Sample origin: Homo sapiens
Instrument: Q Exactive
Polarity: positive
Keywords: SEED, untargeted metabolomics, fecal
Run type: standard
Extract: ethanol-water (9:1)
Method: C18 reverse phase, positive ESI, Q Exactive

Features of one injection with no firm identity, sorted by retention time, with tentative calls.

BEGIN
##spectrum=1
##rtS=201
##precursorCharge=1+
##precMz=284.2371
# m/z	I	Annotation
58.066	5	C3H8N+
67.055	3	C5H7+
69.070	3	C5H9+
89.060	9
95.086	8	C7H11+
109.101	11	C8H13+
117.070	35	C9H9+
118.073	3
123.117	5	C9H15+
129.070	5	C10H9+
133.086	4
143.086	29	C11H11+
144.089	4
157.101	11	C12H13+
171.116	8	C13H15+
185.132	3	C14H17+ (C6H13N lost)
197.133	9	C15H17+ (C5H13N lost)
284.237	100	C20H30N+ (precursor)
END
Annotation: C20H30N+; most likely C20H29N as [M+H]+. No structure assigned. (p = 0.89).
Possible structures for C20H29N [M+H]+ (probability): CN(C)CCC=C1c2ccccc2CCC2CCCCC12: 28% | not listed: 72%

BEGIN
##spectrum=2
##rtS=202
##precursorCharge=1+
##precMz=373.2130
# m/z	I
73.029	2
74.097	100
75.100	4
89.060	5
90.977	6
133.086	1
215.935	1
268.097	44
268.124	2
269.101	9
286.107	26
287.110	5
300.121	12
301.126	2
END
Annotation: Small ions: 89.060 C4H9O2+, 74.097 C4H12N+. Ranked ion formulas (unconfirmed): C21H29N2O4+ 0.31.

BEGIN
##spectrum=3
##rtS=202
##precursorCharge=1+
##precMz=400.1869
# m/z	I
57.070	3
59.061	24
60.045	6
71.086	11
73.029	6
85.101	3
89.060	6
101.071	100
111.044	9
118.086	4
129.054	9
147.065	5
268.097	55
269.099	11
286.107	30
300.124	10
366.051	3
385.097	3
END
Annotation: Small ions: 101.071 C4H9N2O+, 89.060 C4H9O2+, 73.029 C3H5O2+, 71.086 C5H11+, 60.045 C2H6NO+, 59.061 C2H7N2+. Ranked ion formulas (unconfirmed): C21H26N3O5+ 0.42.

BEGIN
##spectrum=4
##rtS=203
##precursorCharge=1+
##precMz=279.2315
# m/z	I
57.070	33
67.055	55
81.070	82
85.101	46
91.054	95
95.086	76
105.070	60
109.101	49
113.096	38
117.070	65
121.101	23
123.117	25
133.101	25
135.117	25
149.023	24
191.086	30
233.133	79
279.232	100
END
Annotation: Small ions: 135.117 C10H15+, 133.101 C10H13+, 123.117 C9H15+, 121.101 C9H13+, 109.101 C8H13+, 105.070 C8H9+, 95.086 C7H11+, 91.054 C7H7+, 85.101 C6H13+, 81.070 C6H9+, 67.055 C5H7+, 57.070 C4H9+. Often a marker: 91.054 (benzyl or tropylium); isomers are possible.

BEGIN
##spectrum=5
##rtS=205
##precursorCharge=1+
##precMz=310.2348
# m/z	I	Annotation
56.998	1	C2HO2+
57.070	3	C4H9+
59.050	7	C3H7O+
73.029	4	C3H5O2+
80.948	3
89.060	9
107.086	2	C8H11+
117.091	3	C6H13O2+
119.086	2	C9H11+
133.086	3
156.011	10
156.077	12
238.087	9
239.090	2
276.033	2
282.076	15
283.080	3
310.235	100	C16H33NNaO3+ (precursor)
END
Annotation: C16H33NNaO3+; most likely C16H33NO3 as [M+Na]+. No structure assigned. This ion alone may not settle the call. (p = 0.89)

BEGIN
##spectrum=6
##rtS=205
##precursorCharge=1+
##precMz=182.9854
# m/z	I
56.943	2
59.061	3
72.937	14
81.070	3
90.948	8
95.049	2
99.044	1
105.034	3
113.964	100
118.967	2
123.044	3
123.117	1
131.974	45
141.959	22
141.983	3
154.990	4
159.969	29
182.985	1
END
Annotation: Reads as inorganic or metal-containing ion. (p = 0.80)

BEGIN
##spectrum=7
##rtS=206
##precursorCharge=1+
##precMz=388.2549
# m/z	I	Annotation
57.071	5	C4H9+
83.891	5
89.060	100	C4H9O2+ (*CCOCCO)
118.905	5
133.086	73	C6H13O3+ (*CCOCCOCCO)
177.112	8	C8H17O4+ (*CCOCCOCCOCCO)
230.112	7
231.119	6
371.230	19	C16H35O9+ (NH3 lost)
END
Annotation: [M+NH4]+ of C16H34O9, probably Octaethylene glycol, OCCOCCOCCOCCOCCOCCOCCOCCO. Likely class: Organooxygen compounds. (p = 0.89).
Possible structures for C16H34O9 [M+NH4]+ (probability): Octaethylene glycol, OCCOCCOCCOCCOCCOCCOCCOCCO: 89% | not listed: 11%

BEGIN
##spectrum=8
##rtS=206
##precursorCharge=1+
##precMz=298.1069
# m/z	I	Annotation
57.070	2
67.055	2
69.070	2
81.070	4	C6H9+
84.960	3
87.044	8	C4H7O2+
95.086	5	C7H11+
109.101	3
175.097	2
204.934	2
232.928	13
250.939	8
252.065	12	C15H10NO3+ (C2H6O lost)
270.076	100	C15H12NO4+ (C2H4 lost)
271.079	18
279.233	5
284.091	3
298.106	1	C17H16NO4+ (precursor)
END
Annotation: C17H16NO4+; most likely C17H15NO4 as [M+H]+. No structure assigned. (p = 0.75)

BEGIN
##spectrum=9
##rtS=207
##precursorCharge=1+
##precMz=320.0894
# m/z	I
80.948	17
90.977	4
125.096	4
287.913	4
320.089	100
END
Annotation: Tentative composition C17H15NNaO4+. This ion alone may not settle the call.

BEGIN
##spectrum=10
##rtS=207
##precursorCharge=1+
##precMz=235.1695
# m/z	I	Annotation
57.070	15	C4H9+
71.049	3	C4H7O+
84.974	4
85.065	7	C5H9O+
113.060	4	C6H9O2+
121.094	4
135.080	16	C9H11O+
149.059	5	C9H9O2+ (C6H14 lost)
152.948	8
165.092	12	C10H13O2+ (C5H10 lost)
170.958	14
175.111	4	C12H15O+ (C3H8O lost)
179.107	15	C11H15O2+ (C4H8 lost)
180.110	5
195.088	4
211.939	4
216.102	8
235.169	100	C15H23O2+ (precursor)
END
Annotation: C15H23O2+; most likely C15H22O2 as [M+H]+. No structure assigned. (p = 0.87).
Possible structures for C15H22O2 [M+H]+ (probability): 3,5-Ditert-butyl-4-hydroxybenzaldehyde, CC(C)(C)c1cc(C=O)cc(C(C)(C)C)c1O: 18% | 3,5-Di-tert-butylsalicylaldehyde, CC(C)(C)c1cc(C=O)c(O)c(C(C)(C)C)c1: 8% | not listed: 74%

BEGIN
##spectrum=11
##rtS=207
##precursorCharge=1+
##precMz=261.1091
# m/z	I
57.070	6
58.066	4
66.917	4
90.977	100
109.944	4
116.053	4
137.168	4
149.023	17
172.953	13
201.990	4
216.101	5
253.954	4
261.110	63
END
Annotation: Reads as inorganic or metal-containing ion. (p = 0.80)

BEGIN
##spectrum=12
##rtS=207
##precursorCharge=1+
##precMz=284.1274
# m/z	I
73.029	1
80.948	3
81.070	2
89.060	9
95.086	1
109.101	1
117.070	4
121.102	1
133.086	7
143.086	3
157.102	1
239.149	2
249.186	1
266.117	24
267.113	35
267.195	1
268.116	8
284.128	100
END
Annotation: Precursor loses H2O to 266.117. Small ions: 143.086 C11H11+, 117.070 C9H9+, 89.060 C4H9O2+. Often a marker: 89.060 (polyethylene glycol unit); isomers are possible.

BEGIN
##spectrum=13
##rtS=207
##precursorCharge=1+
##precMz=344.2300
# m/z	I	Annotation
80.948	8
89.060	89	C4H9O2+ (*CCOCCO)
90.977	8
105.033	86	C7H5O+
106.037	6
109.101	5	C8H13+
133.086	59	C6H13O3+ (*CCOCCOCCO)
139.113	5	C9H15O+
163.076	100	C10H11O2+
164.079	10
177.112	10	C8H17O4+ (*CCOCCOCCOCCO)
252.066	9
270.075	47
271.078	10
327.201	31	C14H31O8+ (NH3 lost)
END
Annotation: [M+NH4]+ of C14H30O8, probably heptaethylene glycol, OCCOCCOCCOCCOCCOCCOCCO. Likely class: Organooxygen compounds. (p = 0.87).
Possible structures for C14H30O8 [M+NH4]+ (probability): heptaethylene glycol, OCCOCCOCCOCCOCCOCCOCCO: 87% | not listed: 13%

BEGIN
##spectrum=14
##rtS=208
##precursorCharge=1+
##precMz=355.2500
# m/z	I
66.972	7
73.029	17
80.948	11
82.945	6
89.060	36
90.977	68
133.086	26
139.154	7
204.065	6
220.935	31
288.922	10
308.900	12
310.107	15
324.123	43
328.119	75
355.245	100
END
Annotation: Tentative composition C20H35O5+. A better scan would help confirm this. Some main peaks are unassigned, so the spectrum may be mixed.

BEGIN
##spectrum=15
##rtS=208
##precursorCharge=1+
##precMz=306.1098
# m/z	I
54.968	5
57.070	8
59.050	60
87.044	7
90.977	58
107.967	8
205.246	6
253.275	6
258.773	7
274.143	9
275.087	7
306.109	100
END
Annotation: Small ions: 87.044 C4H7O2+, 59.050 C3H7O+, 57.070 C4H9+.

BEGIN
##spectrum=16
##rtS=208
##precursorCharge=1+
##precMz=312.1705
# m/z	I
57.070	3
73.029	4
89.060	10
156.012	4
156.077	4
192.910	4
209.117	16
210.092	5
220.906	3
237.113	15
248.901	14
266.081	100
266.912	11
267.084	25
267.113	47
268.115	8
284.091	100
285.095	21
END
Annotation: Precursor loses C2H7N to 267.113. Small ions: 89.060 C4H9O2+.

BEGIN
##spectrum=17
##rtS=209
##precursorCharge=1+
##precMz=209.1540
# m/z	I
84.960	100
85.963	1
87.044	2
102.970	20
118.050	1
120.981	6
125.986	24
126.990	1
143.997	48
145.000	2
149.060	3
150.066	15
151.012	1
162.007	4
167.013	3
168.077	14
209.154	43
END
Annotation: Ion formula C13H21O2+; adduct and structure open. A better scan would help confirm this. Some main peaks are unassigned, so the spectrum may be mixed.

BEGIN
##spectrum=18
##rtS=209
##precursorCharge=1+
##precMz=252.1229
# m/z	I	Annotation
57.071	5	C4H9+
59.050	19	C3H7O+
63.080	3
80.948	28
81.070	4	C6H9+
95.086	4	C7H11+
104.107	33	C5H14NO+
132.854	4
136.077	4	C8H10NO+
150.813	3
152.007	15
196.061	73	C9H10NO4+ (C4H8 lost)
211.044	5
222.280	3
224.092	71	C11H14NO4+ (C2H4 lost)
225.096	7
231.039	3
252.123	100	C13H18NO4+ (precursor)
END
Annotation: [M+H]+ of C13H17NO4, probably CCOC(=O)c1cc(C(=O)OCC)c(C)nc1C. (p = 0.72).
Possible structures for C13H17NO4 [M+H]+ (probability): CCOC(=O)c1cc(C(=O)OCC)c(C)nc1C: 72% | not listed: 28%

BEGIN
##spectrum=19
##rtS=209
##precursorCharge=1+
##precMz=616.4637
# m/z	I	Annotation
57.034	7	C3H5O+
59.050	100	C3H7O+
60.053	2
99.080	2
101.096	1
115.076	4
117.091	40	C6H13O2+
118.094	3
175.133	15	C9H19O3+
176.137	2
233.175	5	C12H25O4+
447.348	4
END
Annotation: [M+NH4]+ of C30H62O11, probably PPG (10), CC(O)COC(C)COC(C)COC(C)COC(C)COC(C)COC(C)COC(C)COC(C)COC(C)CO. Likely class: Organooxygen compounds. (p = 0.81).
Possible structures for C30H62O11 [M+NH4]+ (probability): PPG (10), CC(O)COC(C)COC(C)COC(C)COC(C)COC(C)COC(C)COC(C)COC(C)COC(C)CO: 81% | CC(O)COC(C)COC(C)COC(C)COC(C)COCC(C)OCC(C)OCC(C)OCC(C)OCC(C)O: 6% | not listed: 13%

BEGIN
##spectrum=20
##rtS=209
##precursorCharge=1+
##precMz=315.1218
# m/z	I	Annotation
81.070	1
95.086	3
105.034	15	C7H5O+ benzoyl
149.060	100	C9H9O2+ (*CCOC(=O)c1ccccc1)
150.063	12
279.232	1
END
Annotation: [M+H]+ of C18H18O5, probably Diethylene glycol dibenzoate, O=C(OCCOCCOC(=O)c1ccccc1)c1ccccc1. (p = 0.84).
Possible structures for C18H18O5 [M+H]+ (probability): Diethylene glycol dibenzoate, O=C(OCCOCCOC(=O)c1ccccc1)c1ccccc1: 84% | not listed: 16%

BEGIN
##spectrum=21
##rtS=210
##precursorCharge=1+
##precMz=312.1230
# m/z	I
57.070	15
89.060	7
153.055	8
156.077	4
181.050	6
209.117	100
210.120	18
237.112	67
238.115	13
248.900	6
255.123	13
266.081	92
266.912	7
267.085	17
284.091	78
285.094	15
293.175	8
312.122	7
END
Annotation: C18H18NO4+; most likely C18H17NO4 as [M+H]+. No structure assigned.

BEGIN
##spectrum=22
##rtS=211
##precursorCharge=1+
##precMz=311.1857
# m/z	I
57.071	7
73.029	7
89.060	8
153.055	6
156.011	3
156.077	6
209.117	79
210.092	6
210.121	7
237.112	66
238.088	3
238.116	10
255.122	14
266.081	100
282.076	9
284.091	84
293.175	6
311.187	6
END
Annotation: Tentative composition C17H27O5+. A better scan would help confirm this. Some main peaks are unassigned, so the spectrum may be mixed.

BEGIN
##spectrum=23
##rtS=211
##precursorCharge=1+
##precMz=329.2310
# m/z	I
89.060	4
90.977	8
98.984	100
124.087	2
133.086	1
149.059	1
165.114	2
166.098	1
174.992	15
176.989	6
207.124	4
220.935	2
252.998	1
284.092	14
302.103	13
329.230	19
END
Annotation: Ion formula C18H33O5+; adduct and structure open. A better scan would help confirm this. Some main peaks are unassigned, so the spectrum may be mixed.

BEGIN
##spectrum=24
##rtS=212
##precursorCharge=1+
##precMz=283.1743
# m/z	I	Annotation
55.055	4
69.070	5	C5H9+
71.086	5	C5H11+
73.029	6	C3H5O2+
80.948	4
81.070	5	C6H9+
83.086	5	C6H11+
89.060	100	C4H9O2+
109.101	6	C8H13+
133.086	43	C6H13O3+
143.086	6	C11H11+
152.058	6
239.149	11	C10H23O6+ (C2H4O lost)
242.284	10
END
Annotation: [M+H]+ of C12H26O7; probably Hexaethylene glycol, OCCOCCOCCOCCOCCOCCO or a near isomer. Likely class: Organooxygen compounds. (p = 0.84).
Possible structures for C12H26O7 [M+H]+ (probability): Hexaethylene glycol, OCCOCCOCCOCCOCCOCCO: 43% | not listed: 57%

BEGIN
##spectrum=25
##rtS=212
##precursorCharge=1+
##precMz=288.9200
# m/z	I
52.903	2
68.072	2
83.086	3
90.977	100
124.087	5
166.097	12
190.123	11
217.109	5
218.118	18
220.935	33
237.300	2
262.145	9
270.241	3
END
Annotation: Reads as inorganic or metal-containing ion. (p = 0.80)
